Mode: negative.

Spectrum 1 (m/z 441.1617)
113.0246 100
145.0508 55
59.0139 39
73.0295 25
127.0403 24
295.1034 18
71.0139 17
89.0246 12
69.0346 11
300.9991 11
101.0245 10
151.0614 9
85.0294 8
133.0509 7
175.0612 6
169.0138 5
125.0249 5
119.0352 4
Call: C17H29O13-; most likely C17H30O13 as [M-H]-. No structure assigned. Energy setting: 27.5.
Ranked candidates for C17H30O13 [M-H]-: CC1OC(O)C(O)C(OC2OC(C)C(O)C(OC3OC(CO)C(O)C3O)C2O)C1O 14%; b-Xylopyranosyl-(1->4)-a-rhamnopyranosyl-(1->2)-fucose, CC1OC(O)C(OC2OC(C)C(OC3OCC(O)C(O)C3O)C(O)C2O)C(O)C1O 7%; CC1OC(OC2COC(O)C(OC3OC(C)C(O)C(O)C3O)C2O)C(O)C(O)C1O 4%; other 75%
Peak formulas, by exact mass: m/z 295.1034 C11H19O9-; m/z 175.0612 C7H11O5-; m/z 169.0138 C7H5O5-; m/z 151.0614 C5H11O5-; m/z 145.0508 C6H9O4-; m/z 133.0509 C5H9O4-; m/z 127.0403 C6H7O3-; m/z 125.0249 C6H5O3-; m/z 119.0352 C4H7O4-; m/z 113.0246 C5H5O3-; m/z 101.0245 C4H5O3-; m/z 89.0246 C3H5O3-; m/z 85.0294 C4H5O2-; m/z 73.0295 C3H5O2-; m/z 71.0139 C3H3O2-; m/z 69.0346 C4H5O-; m/z 59.0139 C2H3O2-

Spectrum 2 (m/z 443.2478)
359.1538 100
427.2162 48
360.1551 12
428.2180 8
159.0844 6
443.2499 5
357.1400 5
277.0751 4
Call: Candidate ion formulas, none certain: C23H39O6S- (score 0.73, explains 67%). Top candidate: [M-H]- of C23H40O6S. Assuming C23H39O6S-: fragment formulas: 427.2162 C22H35O6S-, 359.1538 C17H27O6S-, 277.0751 C11H17O6S-, 159.0844 C8H15OS-. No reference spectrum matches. Energy setting: 27.5.

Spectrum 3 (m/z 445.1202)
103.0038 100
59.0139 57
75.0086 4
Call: Low-mass fragments fit 103.0038 C3H3O4-, 59.0139 C2H3O2-. No confident formula. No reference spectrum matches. Energy setting: 27.5.

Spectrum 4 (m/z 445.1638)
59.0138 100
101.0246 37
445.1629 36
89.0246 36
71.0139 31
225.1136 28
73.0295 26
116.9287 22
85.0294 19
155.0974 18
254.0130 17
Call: Low-mass fragments fit 101.0246 C4H5O3-, 89.0246 C3H5O3-, 85.0294 C4H5O2-, 73.0295 C3H5O2-, 71.0139 C3H3O2-, 59.0138 C2H3O2-. Possible markers: 89.0246 (lactate). No confident formula. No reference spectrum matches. Energy setting: 27.5.

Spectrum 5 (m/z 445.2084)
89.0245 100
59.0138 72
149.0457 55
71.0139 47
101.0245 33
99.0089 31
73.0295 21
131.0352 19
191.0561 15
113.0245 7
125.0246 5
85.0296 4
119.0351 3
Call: [M-H]- of C21H34O10; a weak lead is CC1(C)C2C=C(COC3OC(COC4OCC(O)(CO)C4O)C(O)C(O)C3O)CC1C2 or something close to it. Likely class: Prenol lipids. Energy setting: 27.5.
Ranked candidates for C21H34O10 [M-H]-: CC1(C)C2C=C(COC3OC(COC4OCC(O)(CO)C4O)C(O)C(O)C3O)CC1C2 9%; CC1(C)C2CC=C(COC3OC(COC4OCC(O)(CO)C4O)C(O)C(O)C3O)C1C2 9%; C=C1C(OC2OC(COC3OCC(O)(CO)C3O)C(O)C(O)C2O)CC2CC1C2(C)C 5%; CC1(C)C2CC=C(COC3OC(COC4OC(CO)C(O)C4O)C(O)C(O)C3O)C1C2 3%; other 74%
Peak formulas, by exact mass: m/z 191.0561 C7H11O6-; m/z 149.0457 C5H9O5-; m/z 131.0352 C5H7O4-; m/z 125.0246 C6H5O3-; m/z 113.0245 C5H5O3-; m/z 101.0245 C4H5O3-; m/z 99.0089 C4H3O3-; m/z 89.0245 C3H5O3-; m/z 85.0296 C4H5O2-; m/z 73.0295 C3H5O2-; m/z 71.0139 C3H3O2-; m/z 59.0138 C2H3O2-

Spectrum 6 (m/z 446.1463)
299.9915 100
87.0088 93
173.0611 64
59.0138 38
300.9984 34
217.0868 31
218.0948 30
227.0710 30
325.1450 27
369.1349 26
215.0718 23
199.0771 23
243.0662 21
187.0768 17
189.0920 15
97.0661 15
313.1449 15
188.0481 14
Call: Precursor loses C8H13NO5 to 243.0662. Candidate ion formulas, none certain: C22H24NO9- (score 0.90, explains 100%). Assuming C22H24NO9-: peaks explained: 369.1349 C21H21O6-, 325.1450 C20H21O4-, 313.1449 C19H21O4-, 243.0662 C14H11O4-, 227.0710 C14H11O3-, 217.0868 C13H13O3-, 215.0718 C13H11O3-, 199.0771 C13H11O2-, 189.0920 C12H13O2-, 187.0768 C12H11O2-, 173.0611 C11H9O2-, 97.0661 C6H9O-, 87.0088 C3H3O3-, 59.0138 C2H3O2-. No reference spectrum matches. Energy setting: 27.5.

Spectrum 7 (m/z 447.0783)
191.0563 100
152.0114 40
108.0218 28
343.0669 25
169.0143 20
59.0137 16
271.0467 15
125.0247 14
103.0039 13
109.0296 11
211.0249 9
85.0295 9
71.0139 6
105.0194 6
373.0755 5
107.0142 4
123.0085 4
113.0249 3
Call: Precursor loses C6H8O6 to 271.0467. Candidate ion formulas, none certain: C17H19O14- (score 0.82, explains 97%). Top candidate: [M-H]- of C17H20O14. Assuming C17H19O14-: peaks explained: 343.0669 C14H15O10-, 271.0467 C11H11O8-, 211.0249 C9H7O6-, 191.0563 C7H11O6-, 169.0143 C7H5O5-, 125.0247 C6H5O3-, 109.0296 C6H5O2-, 105.0194 C3H5O4-, 103.0039 C3H3O4-, 85.0295 C4H5O2-, 71.0139 C3H3O2-, 59.0137 C2H3O2-. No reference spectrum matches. Energy setting: 27.5.

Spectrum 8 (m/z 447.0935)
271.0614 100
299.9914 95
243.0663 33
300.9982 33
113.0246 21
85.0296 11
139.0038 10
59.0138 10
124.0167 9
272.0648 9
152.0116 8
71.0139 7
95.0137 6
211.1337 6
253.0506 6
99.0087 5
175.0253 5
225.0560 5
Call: [M-H]- of C21H20O11; a weak lead is Dihydrobaicalin, O=C1CC(c2ccccc2)Oc2cc(OC3OC(C(=O)O)C(O)C(O)C3O)c(O)c(O)c21 or something close to it. Energy setting: 27.5.
Ranked candidates for C21H20O11 [M-H]-: Dihydrobaicalin, O=C1CC(c2ccccc2)Oc2cc(OC3OC(C(=O)O)C(O)C(O)C3O)c(O)c(O)c21 19%; O=C1CC(c2ccccc2)Oc2c(O)c(OC3OC(C(=O)O)C(O)C(O)C3O)cc(O)c21 9%; other 72%
Peak formulas, by exact mass: m/z 271.0614 C15H11O5-; m/z 253.0506 C15H9O4-; m/z 243.0663 C14H11O4-; m/z 225.0560 C14H9O3-; m/z 175.0253 C6H7O6-; m/z 113.0246 C5H5O3-; m/z 99.0087 C4H3O3-; m/z 95.0137 C5H3O2-; m/z 85.0296 C4H5O2-; m/z 71.0139 C3H3O2-; m/z 59.0138 C2H3O2-

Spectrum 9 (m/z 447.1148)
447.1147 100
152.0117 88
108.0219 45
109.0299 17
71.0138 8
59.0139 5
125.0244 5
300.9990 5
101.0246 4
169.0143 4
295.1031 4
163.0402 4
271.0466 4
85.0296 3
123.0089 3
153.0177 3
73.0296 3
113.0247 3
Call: [M-H]- of C18H24O13; a weak lead is O=C(O)c1cc(OC2OC(CO)C(O)C(O)C2OC2OCC(O)(CO)C2O)ccc1O or something close to it. Likely class: Organooxygen compounds. Energy setting: 27.5.
Ranked candidates for C18H24O13 [M-H]-: O=C(O)c1cc(OC2OC(CO)C(O)C(O)C2OC2OCC(O)(CO)C2O)ccc1O 63%; other 37%
Peak formulas, by exact mass: m/z 447.1147 C18H23O13- precursor; m/z 295.1031 C11H19O9-; m/z 169.0143 C7H5O5-; m/z 152.0117 C7H4O4-•; m/z 125.0244 C6H5O3-; m/z 109.0299 C6H5O2-; m/z 108.0219 C6H4O2-•; m/z 101.0246 C4H5O3-; m/z 71.0138 C3H3O2-; m/z 59.0139 C2H3O2-

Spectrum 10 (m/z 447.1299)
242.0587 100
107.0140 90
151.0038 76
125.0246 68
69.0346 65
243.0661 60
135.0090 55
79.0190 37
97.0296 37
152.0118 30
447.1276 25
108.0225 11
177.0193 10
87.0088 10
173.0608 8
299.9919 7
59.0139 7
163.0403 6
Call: [M-H]- of C22H24O10; a weak lead is CC(=O)OC1C(Oc2ccc(O)cc2C(=O)OCc2ccccc2)OC(CO)C(O)C1O or something close to it. Energy setting: 27.5.
Peak formulas, by exact mass: m/z 447.1276 C22H23O10- precursor; m/z 243.0661 C14H11O4-; m/z 242.0587 C14H10O4-•; m/z 177.0193 C9H5O4-; m/z 173.0608 C11H9O2-; m/z 163.0403 C9H7O3-; m/z 152.0118 C7H4O4-•; m/z 125.0246 C6H5O3-; m/z 108.0225 C6H4O2-•; m/z 97.0296 C5H5O2-; m/z 87.0088 C3H3O3-; m/z 79.0190 C5H3O-; m/z 69.0346 C4H5O-; m/z 59.0139 C2H3O2-

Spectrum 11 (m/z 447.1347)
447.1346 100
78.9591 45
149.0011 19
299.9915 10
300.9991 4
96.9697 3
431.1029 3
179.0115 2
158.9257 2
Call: Ion formula probably C19H29O8P2-. Energy setting: 27.5.
Ranked candidates for C19H30O8P2 [M-H]-: CC(C)(C)c1ccc(OP2(=O)OCC3(COP(=O)(O)OC3)CO2)c(C(C)(C)C)c1 47%; other 53%
Peak formulas, by exact mass: m/z 447.1346 C19H29O8P2- precursor; m/z 431.1029 C18H25O8P2- (loss of CH4); m/z 179.0115 C5H8O5P-; m/z 149.0011 C4H6O4P-; m/z 96.9697 H2O4P-; m/z 78.9591 O3P-

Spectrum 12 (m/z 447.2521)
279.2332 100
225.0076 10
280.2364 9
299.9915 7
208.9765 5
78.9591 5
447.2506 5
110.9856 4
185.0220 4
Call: [M-H]- of C22H41O7P; a weak lead is CCCCCC=CCC=CCCCCCCCC(=O)OCC(O)COP(=O)(O)OC or something close to it. Energy setting: 27.5.
Ranked candidates for C22H41O7P [M-H]-: CCCCCC=CCC=CCCCCCCCC(=O)OCC(O)COP(=O)(O)OC 54%; CCCCCC=CCC=CCCCCCCCC(=O)OC(CO)COP(=O)(O)OC (in silico) 6%; other 40%
Peak formulas, by exact mass: m/z 447.2506 C22H40O7P- precursor; m/z 279.2332 C18H31O2-; m/z 110.9856 CH4O4P-; m/z 78.9591 O3P-

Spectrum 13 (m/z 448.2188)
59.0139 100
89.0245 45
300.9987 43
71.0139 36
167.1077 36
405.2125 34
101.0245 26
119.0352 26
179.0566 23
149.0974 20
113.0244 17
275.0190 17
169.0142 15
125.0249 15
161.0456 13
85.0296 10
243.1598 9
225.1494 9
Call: Ion formula probably C20H34NO10-. Energy setting: 27.5.
Peak formulas, by exact mass: m/z 405.2125 C19H33O9- (loss of HNCO); m/z 243.1598 C13H23O4-; m/z 225.1494 C13H21O3-; m/z 179.0566 C6H11O6-; m/z 169.0142 C7H5O5-; m/z 167.1077 C10H15O2-; m/z 161.0456 C6H9O5-; m/z 149.0974 C10H13O-; m/z 125.0249 C6H5O3-; m/z 119.0352 C4H7O4-; m/z 113.0244 C5H5O3-; m/z 101.0245 C4H5O3-; m/z 89.0245 C3H5O3-; m/z 85.0296 C4H5O2-; m/z 71.0139 C3H3O2-; m/z 59.0139 C2H3O2-

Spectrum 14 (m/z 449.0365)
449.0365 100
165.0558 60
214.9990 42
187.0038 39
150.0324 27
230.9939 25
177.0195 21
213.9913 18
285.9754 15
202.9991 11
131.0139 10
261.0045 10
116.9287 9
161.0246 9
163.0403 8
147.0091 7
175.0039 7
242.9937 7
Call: Candidate ion formulas, none certain: C19H13O13- (score 0.87, explains 96%); C20H17O8S2- (score 0.11, explains 96%). Top candidate: [M-H]- of C19H14O13. Assuming C19H13O13-: main product ions: 177.0195 C9H5O4-, 163.0403 C9H7O3-, 161.0246 C9H5O3-. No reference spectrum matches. Energy setting: 27.5.

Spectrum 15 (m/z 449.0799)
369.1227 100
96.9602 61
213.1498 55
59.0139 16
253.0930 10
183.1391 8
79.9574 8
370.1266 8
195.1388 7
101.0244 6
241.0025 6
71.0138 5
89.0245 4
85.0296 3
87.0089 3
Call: Ion formula probably C14H25O12S2-. Energy setting: 27.5.
Peak formulas, by exact mass: m/z 369.1227 C14H25O9S- (loss of SO3); m/z 253.0930 C9H17O8-; m/z 241.0025 C6H9O8S-; m/z 213.1498 C12H21O3-; m/z 195.1388 C12H19O2-; m/z 183.1391 C11H19O2-; m/z 101.0244 C4H5O3-; m/z 96.9602 HO4S-; m/z 71.0138 C3H3O2-; m/z 59.0139 C2H3O2-

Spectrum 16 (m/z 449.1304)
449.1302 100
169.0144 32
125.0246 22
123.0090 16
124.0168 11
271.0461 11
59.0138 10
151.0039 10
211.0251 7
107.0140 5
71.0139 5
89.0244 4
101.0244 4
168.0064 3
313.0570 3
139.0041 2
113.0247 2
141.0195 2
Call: [M-H]- of C18H26O13; a weak lead is CC(O)(CO)C(O)COC1OC(COC(=O)c2cc(O)c(O)c(O)c2)C(O)C(O)C1O or something close to it. Energy setting: 27.5.
Peak formulas, by exact mass: m/z 449.1302 C18H25O13- precursor; m/z 313.0570 C13H13O9-; m/z 271.0461 C11H11O8-; m/z 211.0251 C9H7O6-; m/z 169.0144 C7H5O5-; m/z 168.0064 C7H4O5-•; m/z 141.0195 C6H5O4-; m/z 125.0246 C6H5O3-; m/z 124.0168 C6H4O3-•; m/z 113.0247 C5H5O3-; m/z 101.0244 C4H5O3-; m/z 89.0244 C3H5O3-; m/z 71.0139 C3H3O2-; m/z 59.0138 C2H3O2-

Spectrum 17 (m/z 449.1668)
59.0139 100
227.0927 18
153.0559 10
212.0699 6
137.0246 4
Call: Ion formula probably C19H29O12-. Energy setting: 27.5.
Peak formulas, by exact mass: m/z 227.0927 C11H15O5-; m/z 153.0559 C8H9O3-; m/z 137.0246 C7H5O3-; m/z 59.0139 C2H3O2-

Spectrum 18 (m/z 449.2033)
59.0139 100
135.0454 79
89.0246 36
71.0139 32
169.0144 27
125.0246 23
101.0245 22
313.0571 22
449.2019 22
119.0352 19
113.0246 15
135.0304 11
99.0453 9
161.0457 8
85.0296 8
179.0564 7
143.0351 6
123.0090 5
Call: C20H33O11-; most likely C19H32O9 as [M+HCOO]-. No structure assigned. Energy setting: 27.5.
Ranked candidates for C19H32O9 [M+HCOO]-: Lauroside B, CC(C=CC1(O)C(CO)CC(=O)CC1(C)C)OC1OC(CO)C(O)C(O)C1O 14%; Pisumionoside, CC(=O)C=CC1(O)C(C)(C)CC(OC2OC(CO)C(O)C(O)C2O)CC1(C)O 13%; CC(O)C=C=C1C(C)(C)CC(O)C(OC2OC(CO)C(O)C(O)C2O)C1(C)O 9%; CC(O)C=CC1(O)C(COC2OC(CO)C(O)C(O)C2O)=CC(O)CC1(C)C 4%; other 60%
Peak formulas, by exact mass: m/z 449.2019 C20H33O11- precursor; m/z 179.0564 C6H11O6-; m/z 169.0144 C7H5O5-; m/z 161.0457 C6H9O5-; m/z 143.0351 C6H7O4-; m/z 135.0454 C8H7O2-; m/z 135.0304 C4H7O5-; m/z 125.0246 C6H5O3-; m/z 119.0352 C4H7O4-; m/z 113.0246 C5H5O3-; m/z 101.0245 C4H5O3-; m/z 99.0453 C5H7O2-; m/z 89.0246 C3H5O3-; m/z 85.0296 C4H5O2-; m/z 71.0139 C3H3O2-; m/z 59.0139 C2H3O2-

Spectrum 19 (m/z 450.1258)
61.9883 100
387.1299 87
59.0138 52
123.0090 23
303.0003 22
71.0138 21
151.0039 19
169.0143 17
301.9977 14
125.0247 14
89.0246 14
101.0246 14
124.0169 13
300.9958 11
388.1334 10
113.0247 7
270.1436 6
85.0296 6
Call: Low-mass fragments fit 125.0247 C6H5O3-, 113.0247 C5H5O3-, 101.0246 C4H5O3-, 89.0246 C3H5O3-, 85.0296 C4H5O2-, 71.0138 C3H3O2-, 59.0138 C2H3O2-. No confident formula. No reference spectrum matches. Energy setting: 27.5.

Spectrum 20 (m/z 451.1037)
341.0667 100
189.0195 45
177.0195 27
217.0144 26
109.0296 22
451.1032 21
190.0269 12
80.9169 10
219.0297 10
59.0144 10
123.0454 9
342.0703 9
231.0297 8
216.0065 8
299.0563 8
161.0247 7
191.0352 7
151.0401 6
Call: C24H19O9-; most likely C24H20O9 as [M-H]-. No structure assigned. Likely class: Flavonoids. Energy setting: 27.5.
Ranked candidates for C24H20O9 [M-H]-: Cinchonain-Ib, O=C1CC(c2ccc(O)c(O)c2)c2c(cc(O)c3c2OC(c2ccc(O)c(O)c2)C(O)C3)O1 30%; cinchonain Id, O=C1CC(c2ccc(O)c(O)c2)c2c(O)cc3c(c2O1)CC(O)C(c1ccc(O)c(O)c1)O3 21%; O=C1CC(c2ccc(O)c(O)c2)c2c(cc3c(c2O)CC(O)C(c2ccc(O)c(O)c2)O3)O1 5%; other 44%
Peak formulas, by exact mass: m/z 451.1032 C24H19O9- precursor; m/z 341.0667 C18H13O7-; m/z 299.0563 C16H11O6-; m/z 231.0297 C12H7O5-; m/z 219.0297 C11H7O5-; m/z 191.0352 C10H7O4-; m/z 190.0269 C10H6O4-•; m/z 177.0195 C9H5O4-; m/z 161.0247 C9H5O3-; m/z 151.0401 C8H7O3-; m/z 123.0454 C7H7O2-; m/z 109.0296 C6H5O2-; m/z 59.0144 C2H3O2-

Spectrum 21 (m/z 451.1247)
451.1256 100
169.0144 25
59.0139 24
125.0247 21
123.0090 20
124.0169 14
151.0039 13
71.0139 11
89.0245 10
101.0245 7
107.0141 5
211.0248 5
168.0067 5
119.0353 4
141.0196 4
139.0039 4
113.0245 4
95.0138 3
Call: [M-H]- of C21H24O11; a weak lead is 6'-O-Galloylsalidroside, O=C(OCC1OC(OCCc2ccc(O)cc2)C(O)C(O)C1O)c1cc(O)c(O)c(O)c1 or something close to it. Energy setting: 27.5.
Ranked candidates for C21H24O11 [M-H]-: 6'-O-Galloylsalidroside, O=C(OCC1OC(OCCc2ccc(O)cc2)C(O)C(O)C1O)c1cc(O)c(O)c(O)c1 10%; O=C(OCC1OC(Oc2ccc(CCO)cc2)C(O)C(O)C1O)c1cc(O)c(O)c(O)c1 9%; other 81%
Peak formulas, by exact mass: m/z 451.1256 C21H23O11- precursor; m/z 211.0248 C9H7O6-; m/z 169.0144 C7H5O5-; m/z 168.0067 C7H4O5-•; m/z 141.0196 C6H5O4-; m/z 125.0247 C6H5O3-; m/z 124.0169 C6H4O3-•; m/z 119.0353 C4H7O4-; m/z 113.0245 C5H5O3-; m/z 101.0245 C4H5O3-; m/z 95.0138 C5H3O2-; m/z 89.0245 C3H5O3-; m/z 71.0139 C3H3O2-; m/z 59.0139 C2H3O2-

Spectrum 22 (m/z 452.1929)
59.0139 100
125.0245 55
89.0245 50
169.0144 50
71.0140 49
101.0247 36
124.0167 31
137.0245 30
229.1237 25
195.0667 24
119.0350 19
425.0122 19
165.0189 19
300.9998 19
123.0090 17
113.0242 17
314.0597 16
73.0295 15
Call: Ion formula probably C22H30NO9-. Energy setting: 27.5.
Peak formulas, by exact mass: m/z 229.1237 C15H17O2-; m/z 195.0667 C10H11O4-; m/z 169.0144 C7H5O5-; m/z 165.0189 C8H5O4-; m/z 137.0245 C7H5O3-; m/z 125.0245 C6H5O3-; m/z 124.0167 C6H4O3-•; m/z 119.0350 C4H7O4-; m/z 113.0242 C5H5O3-; m/z 101.0247 C4H5O3-; m/z 89.0245 C3H5O3-; m/z 73.0295 C3H5O2-; m/z 71.0140 C3H3O2-; m/z 59.0139 C2H3O2-

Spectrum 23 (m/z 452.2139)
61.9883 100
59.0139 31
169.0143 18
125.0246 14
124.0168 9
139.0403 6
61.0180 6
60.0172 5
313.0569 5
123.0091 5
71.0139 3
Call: Candidate ion formulas, none certain: C19H34NO11- (score 0.89, explains 82%). Assuming C19H34NO11-: fragments: 169.0143 C7H5O5-, 139.0403 C7H7O3-, 125.0246 C6H5O3-, 59.0139 C2H3O2-. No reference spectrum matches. Energy setting: 27.5.

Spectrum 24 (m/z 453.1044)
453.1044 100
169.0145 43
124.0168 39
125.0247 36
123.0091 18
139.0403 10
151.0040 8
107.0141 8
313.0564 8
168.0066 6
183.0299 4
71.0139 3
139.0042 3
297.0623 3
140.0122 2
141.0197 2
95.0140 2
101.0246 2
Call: [M-H]- of C20H22O12; a weak lead is COc1cc(O)cc(OC2OC(COC(=O)c3cc(O)c(O)c(O)c3)C(O)C(O)C2O)c1 or something close to it. Energy setting: 27.5.
Peak formulas, by exact mass: m/z 453.1044 C20H21O12- precursor; m/z 313.0564 C13H13O9-; m/z 297.0623 C13H13O8-; m/z 183.0299 C8H7O5-; m/z 169.0145 C7H5O5-; m/z 168.0066 C7H4O5-•; m/z 141.0197 C6H5O4-; m/z 139.0403 C7H7O3-; m/z 125.0247 C6H5O3-; m/z 124.0168 C6H4O3-•; m/z 101.0246 C4H5O3-; m/z 95.0140 C5H3O2-; m/z 71.0139 C3H3O2-

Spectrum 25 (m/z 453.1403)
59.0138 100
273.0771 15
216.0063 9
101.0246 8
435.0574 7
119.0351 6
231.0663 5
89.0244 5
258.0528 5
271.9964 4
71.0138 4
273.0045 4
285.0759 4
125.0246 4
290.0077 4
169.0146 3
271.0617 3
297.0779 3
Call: Precursor loses C6H12O6 to 273.0771. Low-mass fragments fit 101.0246 C4H5O3-, 59.0138 C2H3O2-. No confident formula. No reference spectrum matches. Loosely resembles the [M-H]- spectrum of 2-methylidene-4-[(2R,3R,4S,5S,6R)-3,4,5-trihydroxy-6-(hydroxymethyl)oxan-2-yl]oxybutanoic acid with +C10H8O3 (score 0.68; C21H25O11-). Energy setting: 27.5.

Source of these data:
Species named by the depositors: Stachyurus yunnanensis
MS platform: Q Exactive
Study: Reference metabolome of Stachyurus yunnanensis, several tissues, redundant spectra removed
